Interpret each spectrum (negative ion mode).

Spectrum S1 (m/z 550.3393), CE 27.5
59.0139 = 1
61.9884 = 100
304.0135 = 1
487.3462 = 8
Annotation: Best ion formula, uncertain: C30H48NO8-. Estimated probability 0.81.

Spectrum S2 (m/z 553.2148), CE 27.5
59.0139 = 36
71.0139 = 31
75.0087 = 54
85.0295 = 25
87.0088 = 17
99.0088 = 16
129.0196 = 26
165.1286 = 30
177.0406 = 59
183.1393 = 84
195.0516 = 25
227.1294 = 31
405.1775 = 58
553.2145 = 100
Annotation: Tentative formulas, best first: C23H37O15-, score 0.77; C24H33N4O11-, score 0.16. Assuming C23H37O15-: fragments: 405.1775 C18H29O10-, 227.1294 C12H19O4-, 195.0516 C6H11O7-, 183.1393 C11H19O2-, 177.0406 C6H9O6-, 165.1286 C11H17O-, 129.0196 C5H5O4-, 99.0088 C4H3O3-, 87.0088 C3H3O3-, 85.0295 C4H5O2-, 75.0087 C2H3O3-, 71.0139 C3H3O2-, 59.0139 C2H3O2-.

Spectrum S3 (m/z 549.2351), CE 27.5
59.0139 = 29 "C2H3O2-"
71.0138 = 4
89.0245 = 1
93.0346 = 1
113.0248 = 2
121.0296 = 100 "C7H5O2-"
135.0453 = 36 "C8H7O2-"
153.0925 = 3
161.0457 = 1
163.0402 = 6 "C9H7O3-"
205.1235 = 2
223.0602 = 2
327.0884 = 4
489.2137 = 2
Annotation: Best ion formula, uncertain: C28H37O11-. Estimated probability 0.68.

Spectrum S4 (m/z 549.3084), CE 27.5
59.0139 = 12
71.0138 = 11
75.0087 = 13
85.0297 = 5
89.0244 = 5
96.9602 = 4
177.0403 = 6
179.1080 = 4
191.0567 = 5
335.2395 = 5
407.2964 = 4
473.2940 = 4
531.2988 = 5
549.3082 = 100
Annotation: Neutral losses: H2O to 531.2988. By mass alone: 89.0244 C3H5O3-, 85.0297 C4H5O2-, 75.0087 C2H3O3-, 71.0138 C3H3O2-, 59.0139 C2H3O2-. Possible markers: 89.0244 (lactate).

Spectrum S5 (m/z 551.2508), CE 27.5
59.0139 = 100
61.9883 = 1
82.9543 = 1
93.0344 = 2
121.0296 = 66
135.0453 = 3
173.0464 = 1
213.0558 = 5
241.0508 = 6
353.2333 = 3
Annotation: Tentative formulas, best first: C28H39O11-, score 0.61; C29H35N4O7-, score 0.13. Assuming C28H39O11-: peaks explained: 241.0508 C14H9O4-, 213.0558 C13H9O3-, 121.0296 C7H5O2-, 59.0139 C2H3O2-.

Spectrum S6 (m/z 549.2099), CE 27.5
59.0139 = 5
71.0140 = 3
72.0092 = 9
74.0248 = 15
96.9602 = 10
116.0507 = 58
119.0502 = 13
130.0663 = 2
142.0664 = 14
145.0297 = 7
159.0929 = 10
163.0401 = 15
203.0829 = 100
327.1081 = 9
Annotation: Tentative formulas, best first: C26H33N2O11-, score 0.15; C27H29N6O7-, score 0.10. By mass alone: 159.0929 C10H11N2-, 142.0664 C10H8N-, 116.0507 C8H6N-, 74.0248 C2H4NO2-, 72.0092 C2H2NO2-. Possible markers: 74.0248 (glycinate).

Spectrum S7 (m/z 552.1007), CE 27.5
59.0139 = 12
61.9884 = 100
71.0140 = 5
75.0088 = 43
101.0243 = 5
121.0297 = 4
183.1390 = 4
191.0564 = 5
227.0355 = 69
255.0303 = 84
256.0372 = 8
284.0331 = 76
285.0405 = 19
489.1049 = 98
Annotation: Tentative formulas, best first: C23H22NO15-, score 0.54; C24H26NO10S2-, score 0.11. Assuming C23H22NO15-: main product ions: 285.0405 C15H9O6-, 227.0355 C13H7O4-, 191.0564 C7H11O6-, 121.0297 C7H5O2-, 101.0243 C4H5O3-, 75.0088 C2H3O3-, 71.0140 C3H3O2-, 59.0139 C2H3O2-.

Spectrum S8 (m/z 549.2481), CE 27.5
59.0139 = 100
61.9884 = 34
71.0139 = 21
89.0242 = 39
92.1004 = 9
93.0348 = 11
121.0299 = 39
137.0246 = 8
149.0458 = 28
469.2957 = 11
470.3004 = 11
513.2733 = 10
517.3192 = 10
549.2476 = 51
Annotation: By mass alone: 149.0458 C5H9O5-, 93.0348 C6H5O-, 89.0242 C3H5O3-, 71.0139 C3H3O2-, 59.0139 C2H3O2-. Possible markers: 89.0242 (lactate).

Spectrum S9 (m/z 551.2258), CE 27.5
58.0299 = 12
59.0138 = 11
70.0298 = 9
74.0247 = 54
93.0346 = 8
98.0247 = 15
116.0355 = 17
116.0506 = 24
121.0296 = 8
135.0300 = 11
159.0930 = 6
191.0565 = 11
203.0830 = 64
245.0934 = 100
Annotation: Tentative formulas, best first: C26H35N2O11-, score 0.10. By mass alone: 159.0930 C10H11N2-, 116.0506 C8H6N-, 116.0355 C4H6NO3-, 98.0247 C4H4NO2-, 93.0346 C6H5O-, 74.0247 C2H4NO2-, 70.0298 C3H4NO-, 59.0138 C2H3O2-, 58.0299 C2H4NO-. Possible markers: 74.0247 (glycinate).

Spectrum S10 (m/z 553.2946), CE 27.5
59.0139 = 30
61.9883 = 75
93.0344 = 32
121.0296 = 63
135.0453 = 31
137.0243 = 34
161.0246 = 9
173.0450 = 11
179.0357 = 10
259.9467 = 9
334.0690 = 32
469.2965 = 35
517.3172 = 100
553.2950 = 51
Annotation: By mass alone: 93.0344 C6H5O-, 59.0139 C2H3O2-. Possible markers: 93.0344 (phenolate).

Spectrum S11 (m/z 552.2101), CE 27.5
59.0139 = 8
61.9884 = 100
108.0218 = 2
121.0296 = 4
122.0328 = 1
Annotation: Tentative formulas, best first: C26H34NO12-, score 0.24. By mass alone: 59.0139 C2H3O2-.

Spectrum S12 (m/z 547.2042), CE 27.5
59.0139 = 100 "C2H3O2-"
71.0138 = 31 "C3H3O2-"
75.0087 = 15 "C2H3O3-"
85.0295 = 15 "C4H5O2-"
96.9602 = 70
101.0245 = 20 "C4H5O3-"
119.0503 = 15 "C8H7O-"
121.0295 = 19 "C7H5O2-"
163.0611 = 17 "C6H11O5-"
181.0721 = 15 "C6H13O6-"
191.0562 = 16 "C7H11O6-"
223.1344 = 43 "C13H19O3-"
431.1918 = 51 "C20H31O10-"
547.2037 = 40 "precursor"
Annotation: Best ion formula, uncertain: C24H35O14-. Estimated probability 0.58.

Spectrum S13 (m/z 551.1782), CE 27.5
57.0346 = 2
59.0139 = 19 "C2H3O2-"
71.0138 = 4
75.0088 = 2
85.0295 = 4
89.0245 = 2
93.0346 = 3
101.0245 = 3
121.0295 = 100 "C7H5O2-"
135.0451 = 4 "C8H7O2-"
137.0246 = 2
223.0976 = 3
429.1407 = 2
459.1886 = 3
Annotation: C26H31O13-; most likely C26H32O13 as [M-H]-. No structure assigned. Estimated probability 0.87.

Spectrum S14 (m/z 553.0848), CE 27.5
59.0139 = 8 "C2H3O2-"
60.9932 = 14 "CHO3-"
71.0137 = 5 "C3H3O2-"
88.9882 = 65 "C2HO4-"
151.0037 = 11
163.0036 = 4
178.9986 = 6
243.0303 = 9 "C13H7O5-"
255.0302 = 26
271.0252 = 56
300.0280 = 100 "C15H8O7-•"
301.0356 = 36 "C15H9O7-"
463.0894 = 93 "C21H19O12- loss of C2H2O4"
493.2309 = 4
Annotation: C23H21O16-; most likely C23H22O16 as [M-H]-. No structure assigned. Estimated probability 0.73.

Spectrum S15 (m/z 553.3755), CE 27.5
69.0347 = 10 "C4H5O-"
92.1011 = 4
151.1141 = 3
161.0970 = 5 "C11H13O-"
164.1477 = 2
179.1082 = 20 "C11H15O2-"
197.1187 = 97 "C11H17O3-"
241.1092 = 14 "C12H17O5-"
255.2334 = 100 "C16H31O2-"
297.1341 = 4
315.1463 = 10 "C15H23O7-"
553.3762 = 91 "precursor"
Annotation: Best ion formula, uncertain: C31H53O8-.

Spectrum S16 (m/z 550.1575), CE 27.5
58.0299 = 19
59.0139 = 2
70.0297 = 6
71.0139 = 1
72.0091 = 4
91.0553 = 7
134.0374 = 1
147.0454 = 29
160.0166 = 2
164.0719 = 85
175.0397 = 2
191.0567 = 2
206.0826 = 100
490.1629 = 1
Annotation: Tentative formulas, best first: C25H28NO13-, score 0.72. If right, neutral C25H29NO13, [M-H]-. Assuming C25H28NO13-: peaks explained: 206.0826 C11H12NO3-, 164.0719 C9H10NO2-, 147.0454 C9H7O2-, 91.0553 C7H7-, 72.0091 C2H2NO2-, 70.0297 C3H4NO-, 58.0299 C2H4NO-.

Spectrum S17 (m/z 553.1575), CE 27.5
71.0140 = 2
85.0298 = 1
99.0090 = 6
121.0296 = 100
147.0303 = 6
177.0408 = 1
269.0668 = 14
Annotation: Tentative formulas, best first: C25H29O14-, score 0.62. If right, neutral C25H30O14, [M-H]-. Assuming C25H29O14-: main product ions: 269.0668 C12H13O7-, 147.0303 C5H7O5-, 121.0296 C7H5O2-, 99.0090 C4H3O3-.

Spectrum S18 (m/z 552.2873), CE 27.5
59.0140 = 5 "C2H3O2-"
61.9884 = 7
78.9591 = 7
168.0434 = 2
242.0810 = 2
277.2176 = 100 "C18H29O2-"
502.2948 = 36
Annotation: A weak lead: LPC 18:3, C26H48NO7P, [M+Cl]-. Estimated probability 0.59.

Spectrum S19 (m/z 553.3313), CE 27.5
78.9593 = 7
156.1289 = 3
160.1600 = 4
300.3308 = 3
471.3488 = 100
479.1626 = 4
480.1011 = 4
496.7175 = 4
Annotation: Tentative formulas, best first: C30H50O7P-, score 0.17.

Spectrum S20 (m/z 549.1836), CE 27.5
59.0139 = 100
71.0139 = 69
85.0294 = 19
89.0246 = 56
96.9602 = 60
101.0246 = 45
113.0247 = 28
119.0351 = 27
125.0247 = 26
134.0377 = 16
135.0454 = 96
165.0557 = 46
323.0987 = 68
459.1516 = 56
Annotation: Tentative formulas, best first: C23H33O15-, score 0.56. Assuming C23H33O15-: peaks explained: 459.1516 C20H27O12-, 323.0987 C12H19O10-, 165.0557 C9H9O3-, 135.0454 C8H7O2-, 125.0247 C6H5O3-, 119.0351 C4H7O4-, 113.0247 C5H5O3-, 101.0246 C4H5O3-, 89.0246 C3H5O3-, 85.0294 C4H5O2-, 71.0139 C3H3O2-, 59.0139 C2H3O2-.

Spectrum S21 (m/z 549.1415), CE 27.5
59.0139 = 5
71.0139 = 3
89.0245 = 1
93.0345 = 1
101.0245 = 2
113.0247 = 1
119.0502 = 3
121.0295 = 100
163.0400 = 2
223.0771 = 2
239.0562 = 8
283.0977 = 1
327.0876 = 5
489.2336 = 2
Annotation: Tentative formulas, best first: C29H25O11-, score 0.21.

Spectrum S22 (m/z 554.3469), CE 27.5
59.0139 = 22 "C2H3O2-"
78.9591 = 18 "O3P-"
152.9960 = 1
168.0433 = 4 "C4H11NO4P-"
224.0700 = 6 "C7H15NO5P-"
242.0806 = 1
255.2332 = 100 "C16H31O2-"
480.3107 = 46 "C23H47NO7P- loss of C3H6O2"
Annotation: Likely the lipid LPC 16:0 (C24H50NO7P, [M+CH3COO]-). Estimated probability 0.76.

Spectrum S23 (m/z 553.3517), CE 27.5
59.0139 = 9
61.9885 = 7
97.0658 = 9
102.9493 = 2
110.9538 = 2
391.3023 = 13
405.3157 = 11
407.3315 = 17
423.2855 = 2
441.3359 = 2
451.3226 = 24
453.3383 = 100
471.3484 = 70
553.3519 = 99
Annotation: By mass alone: 97.0658 C6H9O-, 59.0139 C2H3O2-.

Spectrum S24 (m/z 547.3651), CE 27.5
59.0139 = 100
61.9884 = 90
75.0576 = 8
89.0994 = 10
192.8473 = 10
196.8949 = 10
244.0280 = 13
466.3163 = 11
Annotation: Tentative formulas, best first: C33H47N4O3-, score 0.09. By mass alone: 59.0139 C2H3O2-.

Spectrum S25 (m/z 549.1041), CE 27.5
59.0139 = 9 "C2H3O2-"
61.9885 = 8
77.0398 = 2
121.0296 = 100 "C7H5O2-"
165.0195 = 29 "C8H5O4-"
181.0667 = 3
197.0617 = 3
417.0978 = 2
454.3081 = 1
502.3259 = 3
503.3388 = 88
505.1165 = 2
549.1054 = 19 "precursor"
Annotation: C28H21O12-; most likely C28H22O12 as [M-H]-. No structure assigned. Estimated probability 0.87.
Ranked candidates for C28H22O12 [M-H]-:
  O=C(O)c1ccc(C(=O)OCCOC(=O)c2ccc(C(=O)OCCOC(=O)c3ccc(C(=O)O)cc3)cc2)cc1, p=38%
  something else, p=62%

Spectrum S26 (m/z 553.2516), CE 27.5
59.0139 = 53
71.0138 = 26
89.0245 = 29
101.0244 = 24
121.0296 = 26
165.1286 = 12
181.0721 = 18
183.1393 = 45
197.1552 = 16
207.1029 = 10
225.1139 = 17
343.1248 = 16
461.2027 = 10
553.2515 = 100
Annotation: Tentative formulas, best first: C24H41O14-, score 0.47. By mass alone: 165.1286 C11H17O-, 101.0244 C4H5O3-, 89.0245 C3H5O3-, 71.0138 C3H3O2-, 59.0139 C2H3O2-. Possible markers: 89.0245 (lactate).

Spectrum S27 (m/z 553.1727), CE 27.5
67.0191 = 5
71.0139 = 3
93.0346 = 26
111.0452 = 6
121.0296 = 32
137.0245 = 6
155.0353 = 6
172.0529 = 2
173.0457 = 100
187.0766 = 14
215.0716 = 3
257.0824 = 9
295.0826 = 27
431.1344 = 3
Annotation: Tentative formulas, best first: C29H29O11-, score 0.27. By mass alone: 155.0353 C7H7O4-, 111.0452 C6H7O2-, 93.0346 C6H5O-. Possible markers: 93.0346 (phenolate).

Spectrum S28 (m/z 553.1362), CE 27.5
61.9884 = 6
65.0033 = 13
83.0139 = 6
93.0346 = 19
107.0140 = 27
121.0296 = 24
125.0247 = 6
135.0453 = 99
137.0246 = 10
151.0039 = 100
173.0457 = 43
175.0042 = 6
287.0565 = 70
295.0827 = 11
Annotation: Tentative formulas, best first: C28H25O12-, score 0.37. By mass alone: 125.0247 C6H5O3-, 93.0346 C6H5O-, 83.0139 C4H3O2-. Possible markers: 93.0346 (phenolate).

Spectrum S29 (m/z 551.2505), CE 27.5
59.0139 = 13 "C2H3O2-"
61.9884 = 5
71.0139 = 2
121.0296 = 100 "C7H5O2-"
122.0331 = 2
135.0452 = 3
227.0354 = 14 "C13H7O4-"
255.0302 = 15
256.0353 = 1
284.0331 = 10
285.0406 = 3
369.1923 = 2
491.2299 = 4
Annotation: Best ion formula, uncertain: C28H39O11-. The call may need more than this one scan. Estimated probability 0.52.

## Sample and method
Study organism: Prunus persica
Acquired on: Q Exactive
Title: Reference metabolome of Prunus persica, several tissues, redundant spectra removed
